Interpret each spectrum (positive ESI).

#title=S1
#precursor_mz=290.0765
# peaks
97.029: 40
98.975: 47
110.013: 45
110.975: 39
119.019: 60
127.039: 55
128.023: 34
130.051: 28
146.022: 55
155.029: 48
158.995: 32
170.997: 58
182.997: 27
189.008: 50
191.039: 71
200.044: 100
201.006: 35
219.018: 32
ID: Mass differences fit C6H10O5 to 128.023, C6H12O6 to 110.013. Elutes at 0.3 min.

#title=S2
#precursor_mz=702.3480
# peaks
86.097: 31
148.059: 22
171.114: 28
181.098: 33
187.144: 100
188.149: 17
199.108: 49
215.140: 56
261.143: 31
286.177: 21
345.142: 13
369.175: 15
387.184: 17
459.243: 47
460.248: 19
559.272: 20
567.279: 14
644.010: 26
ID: Fragments with one fitting formula: 86.097 C5H12N+. Elutes at 3.6 min.

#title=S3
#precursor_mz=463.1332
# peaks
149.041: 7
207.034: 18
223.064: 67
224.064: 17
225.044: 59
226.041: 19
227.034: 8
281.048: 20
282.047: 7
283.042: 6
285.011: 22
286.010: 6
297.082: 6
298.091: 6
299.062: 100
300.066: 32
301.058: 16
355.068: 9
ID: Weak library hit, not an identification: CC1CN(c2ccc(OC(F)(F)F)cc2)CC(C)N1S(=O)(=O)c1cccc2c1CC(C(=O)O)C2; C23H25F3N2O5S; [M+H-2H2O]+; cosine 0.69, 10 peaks. Elutes at 8.3 min.

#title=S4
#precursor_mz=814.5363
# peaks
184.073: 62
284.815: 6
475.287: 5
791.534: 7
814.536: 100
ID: Tentative composition C45H78NNaO8P+. (p = 0.53). Elutes at 10.6 min.

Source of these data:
Source given for the study: food metagenome
Acquired on: maXis
Preparation in this study: Standard global foodomics ethanol extraction; C18 reversed-phase UHPLC; Bruker maXis Impact QTOF, positive polarity LC-MS/MS.
Sample: method: C18 RP-UHPLC, positive mode, Bruker maXis Impact; material: Mango yogurt drink; extract: ethanol extraction; beverage category: complex
Dataset: GFOP beverage
Keywords: food, beverage
MassIVE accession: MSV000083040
